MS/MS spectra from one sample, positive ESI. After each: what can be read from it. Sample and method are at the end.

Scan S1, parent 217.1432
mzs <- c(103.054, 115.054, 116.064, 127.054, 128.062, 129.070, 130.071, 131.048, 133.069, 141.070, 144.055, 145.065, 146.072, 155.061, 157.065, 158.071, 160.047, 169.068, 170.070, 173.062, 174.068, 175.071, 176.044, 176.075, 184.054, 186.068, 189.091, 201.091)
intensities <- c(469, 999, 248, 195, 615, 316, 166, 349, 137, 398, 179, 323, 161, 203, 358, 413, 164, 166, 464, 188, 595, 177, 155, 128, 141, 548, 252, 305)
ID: Ion formula probably C11H21O4+. Much of the strong signal is not assigned to this ion. tR 185 s.

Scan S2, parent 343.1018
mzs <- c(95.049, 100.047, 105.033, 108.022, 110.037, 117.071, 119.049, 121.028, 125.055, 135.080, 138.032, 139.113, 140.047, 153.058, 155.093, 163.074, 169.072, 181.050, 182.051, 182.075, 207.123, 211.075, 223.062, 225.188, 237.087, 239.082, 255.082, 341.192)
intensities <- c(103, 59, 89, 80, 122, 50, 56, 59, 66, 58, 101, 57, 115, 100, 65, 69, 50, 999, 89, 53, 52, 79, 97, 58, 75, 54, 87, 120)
assignment <- c("C6H7O+", NA, "C7H5O+", NA, NA, NA, "C8H7O+", "C7H5O2+", NA, "C9H11O+", "C7H6O3+•", "C9H15O+", "C7H8O3+•", NA, NA, NA, NA, "C9H9O4+", NA, NA, NA, "C14H11O2+", NA, NA, NA, NA, NA, NA)
ID: Ion formula probably C15H19O9+. (p = 0.80). tR 191 s.

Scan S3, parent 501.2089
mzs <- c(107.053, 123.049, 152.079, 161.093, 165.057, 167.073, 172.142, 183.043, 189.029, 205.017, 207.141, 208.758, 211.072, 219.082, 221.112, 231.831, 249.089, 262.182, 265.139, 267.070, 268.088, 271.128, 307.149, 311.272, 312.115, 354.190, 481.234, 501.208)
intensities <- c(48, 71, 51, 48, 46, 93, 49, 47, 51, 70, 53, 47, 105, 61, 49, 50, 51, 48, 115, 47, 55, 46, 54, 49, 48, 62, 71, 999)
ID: Ion formula probably C25H34NaO9+. This ion alone may not settle the call. tR 207 s.

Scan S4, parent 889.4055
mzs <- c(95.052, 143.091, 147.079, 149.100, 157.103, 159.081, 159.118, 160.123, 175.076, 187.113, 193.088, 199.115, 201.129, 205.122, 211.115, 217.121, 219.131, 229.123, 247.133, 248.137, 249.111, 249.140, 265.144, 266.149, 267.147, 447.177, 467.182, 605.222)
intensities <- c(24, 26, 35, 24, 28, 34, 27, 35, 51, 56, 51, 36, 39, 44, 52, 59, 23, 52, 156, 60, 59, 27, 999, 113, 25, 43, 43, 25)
assignment <- c(NA, NA, NA, NA, NA, NA, NA, NA, "C11H11O2+", NA, NA, NA, NA, "C13H17O2+", NA, "C14H17O2+", NA, "C15H17O2+", "C15H19O3+", NA, "C14H17O4+", NA, "C15H21O4+", NA, NA, "C34H23O+", NA, NA)
ID: Tentatively dihydrophaseic acid 4-O-glucoside, CC(C=CC1(O)C2(C)COC1(C)CC(OC1OC(CO)C(O)C(O)C1O)C2)=CC(=O)O or a related isomer (C21H32O10, [2M+H]+). This ion alone may not settle the call. (p = 0.65). tR 177 s.

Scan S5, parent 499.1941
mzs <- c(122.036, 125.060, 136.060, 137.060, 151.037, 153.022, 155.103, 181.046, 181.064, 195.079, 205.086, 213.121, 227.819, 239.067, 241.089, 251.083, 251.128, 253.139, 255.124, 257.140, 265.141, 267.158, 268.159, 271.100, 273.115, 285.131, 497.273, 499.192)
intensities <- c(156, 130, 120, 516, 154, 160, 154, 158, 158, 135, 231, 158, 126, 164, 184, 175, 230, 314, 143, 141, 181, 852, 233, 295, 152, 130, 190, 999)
assignment <- c("C7H6O2+•", "C7H9O2+", NA, "C8H9O2+", "C6H8NaO3+", NA, NA, NA, "C13H9O+", "C12H12NaO+", "C12H13O3+", NA, NA, "C13H12NaO3+", NA, NA, "C14H19O4+", "C12H22NaO4+", "C13H19O5+", NA, "C13H22NaO4+", "C15H23O4+", NA, NA, NA, "C12H22NaO6+", NA, "C25H32NaO9+ (precursor)")
ID: Ion formula probably C25H32NaO9+. This ion alone may not settle the call. (p = 0.54). tR 183 s.

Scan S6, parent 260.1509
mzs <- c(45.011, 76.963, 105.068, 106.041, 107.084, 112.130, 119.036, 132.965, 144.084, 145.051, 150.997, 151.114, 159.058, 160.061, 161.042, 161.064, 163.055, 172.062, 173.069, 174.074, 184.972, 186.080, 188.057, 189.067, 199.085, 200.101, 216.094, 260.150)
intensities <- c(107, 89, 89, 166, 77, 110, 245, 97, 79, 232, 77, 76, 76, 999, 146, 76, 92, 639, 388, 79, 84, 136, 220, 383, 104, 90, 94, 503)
assignment <- c(NA, NA, NA, "C5H4N3+", NA, NA, "C7H5NO+•", NA, NA, "C7H5N4+", NA, NA, NA, "C7H6N5+ (piece *c1cnc2c3[nH]cnc3ncn12)", NA, NA, NA, "C8H6N5+ loss of C5H12O", "C8H7N5+•", NA, NA, NA, "C8H6N5O+ (piece *C(O)c1cnc2c3[nH]cnc3ncn12)", NA, "C10H9N5+•", NA, NA, "C13H18N5O+ (precursor)")
ID: [M+H]+ of C13H17N5O, probably 1,N6-Hydroxy-epoxyoctenal-adenine, CCCCCC(O)c1cnc2c3[nH]cnc3ncn12. Class: Imidazopyrimidines. (p = 0.72). tR 197 s.
Structure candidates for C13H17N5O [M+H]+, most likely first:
  1,N6-Hydroxy-epoxyoctenal-adenine, CCCCCC(O)c1cnc2c3[nH]cnc3ncn12: 0.72
  not listed: 0.28

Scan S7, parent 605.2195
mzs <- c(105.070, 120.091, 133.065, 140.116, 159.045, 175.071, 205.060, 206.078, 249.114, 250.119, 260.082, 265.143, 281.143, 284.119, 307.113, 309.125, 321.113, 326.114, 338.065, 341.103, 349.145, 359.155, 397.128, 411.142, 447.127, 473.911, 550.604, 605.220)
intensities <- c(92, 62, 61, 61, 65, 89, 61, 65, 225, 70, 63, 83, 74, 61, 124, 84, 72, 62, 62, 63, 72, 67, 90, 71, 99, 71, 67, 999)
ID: Ion formula probably C28H38NaO13+. tR 175 s.

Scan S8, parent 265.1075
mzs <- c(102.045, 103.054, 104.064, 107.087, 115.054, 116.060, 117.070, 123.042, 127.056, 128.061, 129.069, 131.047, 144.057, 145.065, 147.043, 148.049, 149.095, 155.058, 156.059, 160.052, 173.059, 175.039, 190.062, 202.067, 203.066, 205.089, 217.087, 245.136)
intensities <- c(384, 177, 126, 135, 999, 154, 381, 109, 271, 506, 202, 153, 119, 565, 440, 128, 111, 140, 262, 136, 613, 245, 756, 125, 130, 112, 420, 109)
assignment <- c("C8H6+•", "C8H7+", NA, NA, "C9H7+", NA, "C9H9+", NA, NA, "C10H8+•", "C10H9+", NA, "C10H8O+•", "C10H9O+", NA, NA, "C10H13O+", NA, NA, "C10H8O2+•", "C11H9O2+ loss of C3H8O3", "C10H7O3+ loss of C4H10O2", "C11H10O3+•", NA, NA, NA, "C13H13O3+ loss of CH4O2", NA)
ID: Ion C14H17O5+, likely [M+H]+ of C14H16O5; structure open. (p = 0.75). tR 202 s.
Structure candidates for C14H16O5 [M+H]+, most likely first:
  COC(=O)C=CC=Cc1cc(OC)c(O)c(OC)c1: 0.10
  not listed: 0.90

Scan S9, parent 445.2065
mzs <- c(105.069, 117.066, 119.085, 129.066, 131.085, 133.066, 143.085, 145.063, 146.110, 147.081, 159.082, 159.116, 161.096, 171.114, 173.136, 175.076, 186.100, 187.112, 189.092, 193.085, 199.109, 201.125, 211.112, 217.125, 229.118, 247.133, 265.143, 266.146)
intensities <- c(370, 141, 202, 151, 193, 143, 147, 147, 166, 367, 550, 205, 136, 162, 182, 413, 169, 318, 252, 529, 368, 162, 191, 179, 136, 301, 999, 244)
assignment <- c(NA, NA, "C9H11+", NA, "C10H11+", NA, "C11H11+", NA, NA, "C10H11O+", NA, "C12H15+", "C11H13O+", NA, NA, "C11H11O2+", NA, "C13H15O+", "C12H13O2+", "C11H13O3+", NA, NA, "C15H15O+", NA, NA, "C15H19O3+", "C15H21O4+", NA)
ID: Likely dihydrophaseic acid 4-O-glucoside, CC(C=CC1(O)C2(C)COC1(C)CC(OC1OC(CO)C(O)C(O)C1O)C2)=CC(=O)O or a close isomer (C21H32O10, [M+H]+). Class: Prenol lipids. (p = 0.81). tR 170 s.
Structure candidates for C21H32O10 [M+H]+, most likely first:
  dihydrophaseic acid 4-O-glucoside, CC(C=CC1(O)C2(C)COC1(C)CC(OC1OC(CO)C(O)C(O)C1O)C2)=CC(=O)O: 0.81
  not listed: 0.19

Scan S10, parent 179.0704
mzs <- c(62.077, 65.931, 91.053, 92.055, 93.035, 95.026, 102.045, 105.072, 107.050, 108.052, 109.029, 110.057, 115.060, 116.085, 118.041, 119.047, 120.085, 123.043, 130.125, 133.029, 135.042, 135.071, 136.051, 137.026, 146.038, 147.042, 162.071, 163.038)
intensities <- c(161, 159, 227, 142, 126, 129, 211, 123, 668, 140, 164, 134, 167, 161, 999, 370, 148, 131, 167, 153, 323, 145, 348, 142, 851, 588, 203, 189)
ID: Ion C10H11O3+, likely [M+H]+ of C10H10O3; structure open. Much of the strong signal is not assigned to this ion. tR 206 s.

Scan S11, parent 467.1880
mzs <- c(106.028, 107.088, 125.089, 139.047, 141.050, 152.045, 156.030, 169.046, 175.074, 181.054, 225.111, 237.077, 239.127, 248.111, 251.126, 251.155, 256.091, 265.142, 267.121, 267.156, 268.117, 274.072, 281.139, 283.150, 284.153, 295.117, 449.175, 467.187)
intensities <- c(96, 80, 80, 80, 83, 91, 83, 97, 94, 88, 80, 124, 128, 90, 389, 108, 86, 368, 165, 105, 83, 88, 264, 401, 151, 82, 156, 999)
assignment <- c(NA, NA, NA, NA, NA, NA, NA, "C6H10NaO4+", "C11H11O2+", NA, NA, NA, "C13H19O4+", NA, NA, NA, NA, NA, "C12H20NaO5+", "C13H24NaO4+", NA, NA, "C15H21O5+", "C13H24NaO5+", NA, "C15H19O6+", "C21H30NaO9+ loss of H2O", "C21H32NaO10+ (precursor)")
ID: Ion C21H32NaO10+, likely [M+Na]+ of C21H32O10; structure open. This ion alone may not settle the call. (p = 0.73). tR 170 s.

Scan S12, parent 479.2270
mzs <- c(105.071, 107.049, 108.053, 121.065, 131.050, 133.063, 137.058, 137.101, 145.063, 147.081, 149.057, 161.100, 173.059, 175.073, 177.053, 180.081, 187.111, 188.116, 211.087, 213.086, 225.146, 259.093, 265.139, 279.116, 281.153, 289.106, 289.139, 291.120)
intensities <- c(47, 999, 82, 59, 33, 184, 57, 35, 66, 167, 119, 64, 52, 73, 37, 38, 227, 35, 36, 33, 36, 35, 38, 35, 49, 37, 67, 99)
assignment <- c("C8H9+", "C7H7O+", NA, "C8H9O+", NA, NA, NA, NA, NA, "C10H11O+", NA, NA, "C11H9O2+", NA, NA, NA, "C13H15O+", NA, NA, NA, NA, NA, NA, NA, "C19H21O2+", NA, NA, NA)
ID: Tentatively OCC1OC(OC(CCc2ccc(O)cc2)C(O)CCCc2ccc(O)cc2)C(O)C(O)C1O or a related isomer (C25H34O9, [M+H]+). This scan alone may not settle the call. (p = 0.50). tR 207 s.
Structure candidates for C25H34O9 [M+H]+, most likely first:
  OCC1OC(OC(CCc2ccc(O)cc2)CC(O)CCc2ccc(O)cc2)C(O)C(O)C1O: 0.14
  OCC1OC(OC(CCc2ccc(O)cc2)C(O)CCCc2ccc(O)cc2)C(O)C(O)C1O: 0.03
  OCC1OC(OC(CCCC(O)c2ccc(O)cc2)CCc2ccc(O)cc2)C(O)C(O)C1O (in silico): 0.03
  not listed: 0.80

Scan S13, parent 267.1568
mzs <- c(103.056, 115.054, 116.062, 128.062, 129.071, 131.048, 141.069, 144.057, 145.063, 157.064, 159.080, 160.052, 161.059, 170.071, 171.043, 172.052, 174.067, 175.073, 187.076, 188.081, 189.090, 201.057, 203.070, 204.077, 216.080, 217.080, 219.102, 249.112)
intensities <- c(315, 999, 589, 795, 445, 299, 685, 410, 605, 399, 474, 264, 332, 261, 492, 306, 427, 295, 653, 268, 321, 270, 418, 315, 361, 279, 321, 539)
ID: Ion formula probably C13H24NaO4+. This scan alone may not settle the call. tR 178 s.

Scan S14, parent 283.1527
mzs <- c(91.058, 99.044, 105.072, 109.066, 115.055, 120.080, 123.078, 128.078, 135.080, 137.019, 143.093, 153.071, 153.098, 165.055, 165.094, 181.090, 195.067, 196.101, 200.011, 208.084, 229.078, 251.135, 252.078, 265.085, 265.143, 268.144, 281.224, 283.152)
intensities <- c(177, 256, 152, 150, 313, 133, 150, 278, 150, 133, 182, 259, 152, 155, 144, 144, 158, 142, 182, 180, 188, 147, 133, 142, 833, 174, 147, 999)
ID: Losses from the precursor: H2O to 265.143. Fragments with one fitting formula: 120.080 C8H10N+. Commonly read as 120.080 (phenylalanine immonium), though other structures fit. tR 175 s.

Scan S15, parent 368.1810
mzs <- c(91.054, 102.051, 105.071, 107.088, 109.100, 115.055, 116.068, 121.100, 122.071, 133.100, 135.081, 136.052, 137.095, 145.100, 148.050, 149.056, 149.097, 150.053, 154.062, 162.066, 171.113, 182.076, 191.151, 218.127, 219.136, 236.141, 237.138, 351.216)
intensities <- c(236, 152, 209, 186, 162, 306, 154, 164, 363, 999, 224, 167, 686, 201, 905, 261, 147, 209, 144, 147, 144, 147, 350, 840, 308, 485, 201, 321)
assignment <- c("C7H7+", NA, "C8H9+", NA, "C8H13+", "C9H7+", NA, NA, "C6H8N3+", NA, "C9H11O+", "C8H8O2+•", "C9H13O+", "C11H13+", "C7H6N3O+", "C4H9N2O4+", NA, NA, "C6H8N3O2+", "C8H8N3O+", "C8H15N2O2+", NA, NA, "C12H16N3O+", "C12H17N3O+•", NA, "C16H17N2+", NA)
ID: Ion C17H26N3O6+, likely [M+H]+ of C17H25N3O6; structure open. This scan alone may not settle the call. (p = 0.70). tR 192 s.

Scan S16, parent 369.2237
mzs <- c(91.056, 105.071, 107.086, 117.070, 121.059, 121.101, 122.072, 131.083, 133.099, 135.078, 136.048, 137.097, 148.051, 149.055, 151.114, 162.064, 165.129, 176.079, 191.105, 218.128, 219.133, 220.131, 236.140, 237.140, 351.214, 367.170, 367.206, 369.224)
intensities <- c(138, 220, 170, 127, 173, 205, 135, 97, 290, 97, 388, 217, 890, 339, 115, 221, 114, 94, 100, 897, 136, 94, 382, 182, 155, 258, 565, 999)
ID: Losses from the precursor: H2O to 351.214. Fragments with one fitting formula: 137.097 C9H13O+, 121.101 C9H13+, 117.070 C9H9+, 107.086 C8H11+, 105.071 C8H9+. tR 191 s.

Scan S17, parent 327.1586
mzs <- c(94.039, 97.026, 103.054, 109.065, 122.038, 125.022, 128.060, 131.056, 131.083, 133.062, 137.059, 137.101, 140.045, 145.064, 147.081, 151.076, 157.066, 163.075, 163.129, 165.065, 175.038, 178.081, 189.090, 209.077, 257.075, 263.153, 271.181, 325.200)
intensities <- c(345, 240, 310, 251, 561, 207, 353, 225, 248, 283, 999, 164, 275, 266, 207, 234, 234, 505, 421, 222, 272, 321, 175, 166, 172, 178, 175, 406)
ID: Ion formula C20H23O4+; adduct and structure open. Much of the strong signal is not assigned to this ion. tR 195 s.

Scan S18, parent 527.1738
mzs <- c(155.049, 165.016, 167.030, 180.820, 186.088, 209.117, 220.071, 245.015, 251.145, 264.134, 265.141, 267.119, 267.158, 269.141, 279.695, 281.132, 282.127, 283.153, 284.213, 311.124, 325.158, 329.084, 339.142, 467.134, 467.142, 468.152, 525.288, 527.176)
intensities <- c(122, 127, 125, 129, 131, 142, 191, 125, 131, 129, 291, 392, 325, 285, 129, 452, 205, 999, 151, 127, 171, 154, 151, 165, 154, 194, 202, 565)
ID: No confident match or formula. tR 172 s.

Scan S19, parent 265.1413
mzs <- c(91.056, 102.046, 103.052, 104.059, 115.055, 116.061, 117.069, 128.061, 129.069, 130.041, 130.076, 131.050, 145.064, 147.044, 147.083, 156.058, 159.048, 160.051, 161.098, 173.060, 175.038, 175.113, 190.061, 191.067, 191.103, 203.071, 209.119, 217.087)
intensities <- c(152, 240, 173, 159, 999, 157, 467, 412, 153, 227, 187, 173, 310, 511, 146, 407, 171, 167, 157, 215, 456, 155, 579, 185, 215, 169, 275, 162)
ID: Fragments with one fitting formula: 117.069 C9H9+. tR 203 s.

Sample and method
Organism listed for the study: Homo sapiens
MS platform: maXis
Study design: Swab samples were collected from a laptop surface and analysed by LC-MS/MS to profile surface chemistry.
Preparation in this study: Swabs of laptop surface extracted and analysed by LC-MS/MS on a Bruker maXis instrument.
This injection: setting: laptop surface; material: laptop surface swab
Dataset: laptop v3
Tags: Laptop
